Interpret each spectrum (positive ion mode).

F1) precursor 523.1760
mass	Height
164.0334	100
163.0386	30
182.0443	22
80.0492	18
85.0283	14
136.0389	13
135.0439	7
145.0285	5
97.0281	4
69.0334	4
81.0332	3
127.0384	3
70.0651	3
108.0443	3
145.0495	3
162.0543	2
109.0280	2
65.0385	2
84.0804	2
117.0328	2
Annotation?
Ion C20H31N2O14+, likely [M+NH4]+ of C20H27NO14; structure open. Collision energy 27.5.
Fragment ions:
- 80.0492 C5H6N+
- 85.0283 C4H5O2+
- 97.0281 C5H5O2+
- 135.0439 C8H7O2+
- 136.0389 C7H6NO2+
- 145.0285 C9H5O2+
- 163.0386 C9H7O3+
- 164.0334 C8H6NO3+
- 182.0443 C8H8NO4+
Structure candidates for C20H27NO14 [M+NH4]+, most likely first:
- DIBOA + O-Hex-Hex, O=C1C(OC2OC(CO)C(OC3OC(CO)C(O)C(O)C3O)C(O)C2O)Oc2ccccc2N1O 0.30
- not listed 0.70

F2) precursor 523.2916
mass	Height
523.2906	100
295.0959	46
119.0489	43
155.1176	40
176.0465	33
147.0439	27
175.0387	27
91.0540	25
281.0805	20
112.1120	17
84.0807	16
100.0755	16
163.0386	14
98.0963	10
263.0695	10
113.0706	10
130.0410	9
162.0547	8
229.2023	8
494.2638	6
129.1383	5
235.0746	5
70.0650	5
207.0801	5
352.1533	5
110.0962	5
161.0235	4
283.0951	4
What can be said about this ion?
Low-mass fragments fit 155.1176 C8H15N2O+, 129.1383 C7H17N2+, 113.0706 C5H9N2O+, 112.1120 C7H14N+, 110.0962 C7H12N+, 100.0755 C5H10NO+, 98.0963 C6H12N+, 91.0540 C7H7+, 84.0807 C5H10N+, 70.0650 C4H8N+. Commonly read as 91.0540 (benzyl or tropylium), 84.0807 (lysine or pipecolate immonium), though other structures fit. Ranked ion formulas (unconfirmed): C29H39N4O5+ 0.28. Collision energy 27.5.

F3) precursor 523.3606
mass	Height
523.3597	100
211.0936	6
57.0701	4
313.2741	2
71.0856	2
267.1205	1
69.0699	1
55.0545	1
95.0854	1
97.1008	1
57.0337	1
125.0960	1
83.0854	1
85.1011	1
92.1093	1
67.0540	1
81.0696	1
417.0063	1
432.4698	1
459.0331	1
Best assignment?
Best ion formula, uncertain: C28H52NaO7+. Collision energy 27.5.
Fragment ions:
- 55.0545 C4H7+
- 57.0337 C3H5O+
- 57.0701 C4H9+
- 67.0540 C5H7+
- 69.0699 C5H9+
- 71.0856 C5H11+
- 81.0696 C6H9+
- 83.0854 C6H11+
- 85.1011 C6H13+
- 95.0854 C7H11+
- 97.1008 C7H13+
- 125.0960 C8H13O+
- 211.0936 C9H16NaO4+
- 267.1205 C12H20NaO5+
- 313.2741 C19H37O3+
- 523.3597 C28H52NaO7+ precursor

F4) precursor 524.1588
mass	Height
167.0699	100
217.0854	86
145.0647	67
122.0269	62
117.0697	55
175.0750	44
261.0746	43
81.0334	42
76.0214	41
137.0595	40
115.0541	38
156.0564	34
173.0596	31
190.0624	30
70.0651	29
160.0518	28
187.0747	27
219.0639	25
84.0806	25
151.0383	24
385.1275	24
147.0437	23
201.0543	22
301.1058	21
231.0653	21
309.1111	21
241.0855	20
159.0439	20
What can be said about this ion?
Low-mass fragments fit 151.0383 C8H7O3+, 137.0595 C8H9O2+, 117.0697 C9H9+, 115.0541 C9H7+, 84.0806 C5H10N+, 81.0334 C5H5O+, 70.0651 C4H8N+. Commonly read as 84.0806 (lysine or pipecolate immonium), 70.0651 (proline immonium), though other structures fit. Ranked ion formulas (unconfirmed): C24H30NO10S+ 0.26. Collision energy 27.5.

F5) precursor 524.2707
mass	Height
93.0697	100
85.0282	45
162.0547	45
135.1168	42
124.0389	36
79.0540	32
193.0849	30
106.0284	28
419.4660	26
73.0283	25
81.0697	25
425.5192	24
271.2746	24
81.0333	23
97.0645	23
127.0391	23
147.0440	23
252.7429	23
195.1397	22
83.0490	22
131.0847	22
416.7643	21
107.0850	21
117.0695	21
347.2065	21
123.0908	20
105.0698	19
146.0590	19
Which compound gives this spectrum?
Low-mass fragments fit 135.1168 C10H15+, 127.0391 C6H7O3+, 124.0389 C6H6NO2+, 117.0695 C9H9+, 107.0850 C8H11+, 105.0698 C8H9+, 97.0645 C6H9O+, 93.0697 C7H9+, 85.0282 C4H5O2+, 83.0490 C5H7O+, 81.0697 C6H9+, 81.0333 C5H5O+, 79.0540 C6H7+, 73.0283 C3H5O2+. Collision energy 27.5.

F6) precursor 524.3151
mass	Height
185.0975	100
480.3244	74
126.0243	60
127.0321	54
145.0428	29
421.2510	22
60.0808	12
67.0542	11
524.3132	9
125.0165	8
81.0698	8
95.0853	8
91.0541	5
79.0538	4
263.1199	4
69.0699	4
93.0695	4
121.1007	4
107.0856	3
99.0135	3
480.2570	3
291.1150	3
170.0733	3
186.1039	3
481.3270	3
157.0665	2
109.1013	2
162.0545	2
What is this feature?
Precursor loses CO2 to 480.3244. Low-mass fragments fit 95.0853 C7H11+, 81.0698 C6H9+, 67.0542 C5H7+, 60.0808 C3H10N+. Ranked ion formulas (unconfirmed): C27H46N3O5S+ 0.39. Collision energy 27.5.

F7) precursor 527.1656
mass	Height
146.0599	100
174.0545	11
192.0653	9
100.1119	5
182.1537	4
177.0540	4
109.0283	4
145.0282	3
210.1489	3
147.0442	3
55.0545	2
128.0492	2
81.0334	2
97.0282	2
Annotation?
Ranked ion formulas (unconfirmed): C26H27N2O10+ 0.42. Collision energy 27.5.

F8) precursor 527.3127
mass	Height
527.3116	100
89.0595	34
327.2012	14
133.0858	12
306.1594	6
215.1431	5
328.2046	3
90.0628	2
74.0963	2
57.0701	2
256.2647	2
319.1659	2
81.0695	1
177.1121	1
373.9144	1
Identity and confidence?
Low-mass fragments fit 133.0858 C6H13O3+, 89.0595 C4H9O2+, 74.0963 C4H12N+, 57.0701 C4H9+. Commonly read as 133.0858 (polyethylene glycol unit), 89.0595 (polyethylene glycol unit), though other structures fit. Collision energy 27.5.

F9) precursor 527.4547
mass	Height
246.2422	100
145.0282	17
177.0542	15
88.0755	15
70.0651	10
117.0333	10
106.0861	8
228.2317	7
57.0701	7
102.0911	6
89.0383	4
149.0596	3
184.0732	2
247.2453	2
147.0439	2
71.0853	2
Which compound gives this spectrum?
Low-mass fragments fit 106.0861 C4H12NO2+, 102.0911 C5H12NO+, 88.0755 C4H10NO+, 70.0651 C4H8N+, 57.0701 C4H9+. Collision energy 27.5.

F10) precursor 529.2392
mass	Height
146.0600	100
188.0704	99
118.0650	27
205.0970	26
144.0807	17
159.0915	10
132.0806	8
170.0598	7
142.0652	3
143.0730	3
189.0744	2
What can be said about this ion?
Ranked ion formulas (unconfirmed): C24H37N2O11+ 0.61. Under C24H37N2O11+: fragments: 205.0970 C11H13N2O2+, 188.0704 C11H10NO2+, 170.0598 C11H8NO+, 159.0915 C10H11N2+, 146.0600 C9H8NO+, 144.0807 C10H10N+, 132.0806 C9H10N+, 118.0650 C8H8N+. Collision energy 27.5.

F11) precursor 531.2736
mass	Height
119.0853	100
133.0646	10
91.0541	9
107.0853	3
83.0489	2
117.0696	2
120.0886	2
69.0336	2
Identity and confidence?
Ranked ion formulas (unconfirmed): C33H39O6+ 0.80; C25H43N2O8S+ 0.19. Under C33H39O6+: assigned ions: 133.0646 C9H9O+, 119.0853 C9H11+, 91.0541 C7H7+. Collision energy 27.5.

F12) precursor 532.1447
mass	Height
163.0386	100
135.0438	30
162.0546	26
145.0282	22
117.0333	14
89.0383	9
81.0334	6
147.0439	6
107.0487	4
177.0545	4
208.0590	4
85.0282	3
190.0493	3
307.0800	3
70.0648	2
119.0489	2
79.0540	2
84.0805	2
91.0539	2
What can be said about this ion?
Best ion formula, uncertain: C25H26NO12+. Collision energy 27.5.
Fragment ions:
- 81.0334 C5H5O+
- 89.0383 C7H5+
- 107.0487 C7H7O+
- 117.0333 C8H5O+
- 135.0438 C8H7O2+
- 145.0282 C9H5O2+
- 147.0439 C9H7O2+
- 162.0546 C9H8NO2+
- 163.0386 C9H7O3+
- 177.0545 C10H9O3+

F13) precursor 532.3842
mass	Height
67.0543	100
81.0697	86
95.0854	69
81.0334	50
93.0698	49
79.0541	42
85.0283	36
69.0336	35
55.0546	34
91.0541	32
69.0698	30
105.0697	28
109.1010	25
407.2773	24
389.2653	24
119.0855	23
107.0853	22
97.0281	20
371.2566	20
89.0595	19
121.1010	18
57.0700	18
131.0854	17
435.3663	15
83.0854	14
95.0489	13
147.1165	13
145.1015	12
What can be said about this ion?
Ranked ion formulas (unconfirmed): C28H54NO8+ 0.74. Under C28H54NO8+: assigned ions: 435.3663 C24H51O6+, 147.1165 C11H15+, 145.1015 C11H13+, 131.0854 C10H11+, 121.1010 C9H13+, 119.0855 C9H11+, 109.1010 C8H13+, 107.0853 C8H11+, 105.0697 C8H9+, 97.0281 C5H5O2+, 95.0854 C7H11+, 95.0489 C6H7O+, 93.0698 C7H9+, 91.0541 C7H7+, 85.0283 C4H5O2+, 83.0854 C6H11+, 81.0697 C6H9+, 81.0334 C5H5O+, 79.0541 C6H7+, 69.0698 C5H9+, 69.0336 C4H5O+, 67.0543 C5H7+, 57.0700 C4H9+, 55.0546 C4H7+. Collision energy 27.5.

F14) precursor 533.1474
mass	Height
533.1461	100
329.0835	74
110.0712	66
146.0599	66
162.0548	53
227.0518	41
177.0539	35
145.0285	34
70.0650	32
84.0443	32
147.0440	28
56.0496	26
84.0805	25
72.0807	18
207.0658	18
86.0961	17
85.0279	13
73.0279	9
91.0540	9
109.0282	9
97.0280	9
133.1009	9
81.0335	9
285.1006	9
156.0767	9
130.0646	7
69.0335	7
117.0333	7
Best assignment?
Low-mass fragments fit 156.0767 C6H10N3O2+, 133.1009 C10H13+, 130.0646 C9H8N+, 110.0712 C5H8N3+, 109.0282 C6H5O2+, 97.0280 C5H5O2+, 91.0540 C7H7+, 86.0961 C5H12N+, 85.0279 C4H5O2+, 84.0805 C5H10N+, 84.0443 C4H6NO+, 81.0335 C5H5O+, 73.0279 C3H5O2+, 72.0807 C4H10N+, 70.0650 C4H8N+, 69.0335 C4H5O+, 56.0496 C3H6N+. Commonly read as 110.0712 (histidine immonium), 86.0961 (leucine or isoleucine immonium), 84.0805 (lysine or pipecolate immonium), though other structures fit. Collision energy 27.5.

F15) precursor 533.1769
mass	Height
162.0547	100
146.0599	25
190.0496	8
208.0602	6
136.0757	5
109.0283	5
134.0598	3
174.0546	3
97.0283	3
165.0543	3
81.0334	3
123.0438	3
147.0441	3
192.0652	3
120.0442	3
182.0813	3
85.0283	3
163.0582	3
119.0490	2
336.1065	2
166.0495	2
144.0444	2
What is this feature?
Low-mass fragments fit 136.0757 C8H10NO+. Ranked ion formulas (unconfirmed): C25H29N2O11+ 0.28. Collision energy 27.5.

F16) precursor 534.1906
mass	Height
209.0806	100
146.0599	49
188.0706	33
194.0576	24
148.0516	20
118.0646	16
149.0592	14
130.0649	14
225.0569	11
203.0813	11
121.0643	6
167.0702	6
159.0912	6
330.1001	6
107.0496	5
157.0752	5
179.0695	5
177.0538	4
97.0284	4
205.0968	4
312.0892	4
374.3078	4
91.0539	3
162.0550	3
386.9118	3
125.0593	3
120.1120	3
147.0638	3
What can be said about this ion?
Low-mass fragments fit 167.0702 C9H11O3+, 159.0912 C10H11N2+, 130.0649 C9H8N+, 121.0643 C8H9O+, 118.0646 C8H8N+. Ranked ion formulas (unconfirmed): C25H32N3O8S+ 0.25. Collision energy 27.5.

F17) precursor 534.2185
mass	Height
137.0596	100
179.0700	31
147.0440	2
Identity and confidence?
Best ion formula, uncertain: C23H36NO13+. Collision energy 27.5.
Fragment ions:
- 137.0596 C8H9O2+
- 179.0700 C10H11O3+

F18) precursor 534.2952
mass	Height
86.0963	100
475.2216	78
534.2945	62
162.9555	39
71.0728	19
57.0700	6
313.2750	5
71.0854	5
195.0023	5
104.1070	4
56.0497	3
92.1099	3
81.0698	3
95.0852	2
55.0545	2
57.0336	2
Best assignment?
Ion C24H50KNO7P+, likely [M+K]+ of C24H50NO7P; structure open. Class: Glycerophospholipids. Collision energy 27.5.
Fragment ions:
- 57.0700 C4H9+
- 71.0854 C5H11+
- 86.0963 C5H12N+
- 104.1070 C5H14NO+
- 162.9555 C2H5KO4P+
- 475.2216 C21H41KO7P+
- 534.2945 C24H50KNO7P+ precursor

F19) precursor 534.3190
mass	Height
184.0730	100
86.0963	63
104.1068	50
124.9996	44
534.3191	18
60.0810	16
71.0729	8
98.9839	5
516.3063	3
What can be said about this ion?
Probably PC 18:2, C26H48NO8P, as [M+H]+. Collision energy 27.5.
Fragment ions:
- 60.0810 C3H10N+
- 86.0963 C5H12N+
- 98.9839 H4O4P+
- 104.1068 C5H14NO+
- 124.9996 C2H6O4P+
- 184.0730 C5H15NO4P+
- 534.3191 C26H49NO8P+ precursor

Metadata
Organism listed for the study: Zea mays
Instrument: Q Exactive
Title: Reference metabolome of Zea mays, several tissues, redundant spectra removed
